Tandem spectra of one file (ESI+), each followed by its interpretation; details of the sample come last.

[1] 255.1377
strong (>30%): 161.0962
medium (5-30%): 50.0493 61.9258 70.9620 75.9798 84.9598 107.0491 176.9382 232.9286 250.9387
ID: Composition C17H19O2+; not identified further. A better scan would help confirm this. (p = 0.91). Eluted at 4.2 min.
Ranked candidates for C17H18O2 [M+H]+: 4-[1-(4-hydroxyphenyl)cyclopentyl]phenol, Oc1ccc(C2(c3ccc(O)cc3)CCCC2)cc1 31%; C=C1C=CC(=O)C2C(Cc3ccc(O)cc3)CCC12 9%; 1-[(4-hydroxyphenyl)methyl]-1-methyl-2,3-dihydroinden-5-ol, CC1(Cc2ccc(O)cc2)CCc2cc(O)ccc21 8%; something else 52%
Peak formulas, by exact mass: 107.0491 C7H7O+; 161.0962 C11H13O+ (C6H6O lost)

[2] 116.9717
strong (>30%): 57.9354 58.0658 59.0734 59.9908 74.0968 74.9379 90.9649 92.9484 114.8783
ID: Likely inorganic or metal-containing ion. (p = 0.80). Eluted at 9.3 min.

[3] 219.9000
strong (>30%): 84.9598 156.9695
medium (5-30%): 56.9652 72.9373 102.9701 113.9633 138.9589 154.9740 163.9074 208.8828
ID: Likely inorganic or metal-containing ion. (p = 0.80). Eluted at 12.1 min.

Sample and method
Sample origin: Rattus
Acquired on: Q Exactive
Preparation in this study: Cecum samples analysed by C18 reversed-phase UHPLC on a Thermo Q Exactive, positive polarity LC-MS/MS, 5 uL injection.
Material: cecum
Method: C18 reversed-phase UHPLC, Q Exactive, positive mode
Dataset: SEED - Rat Cecum
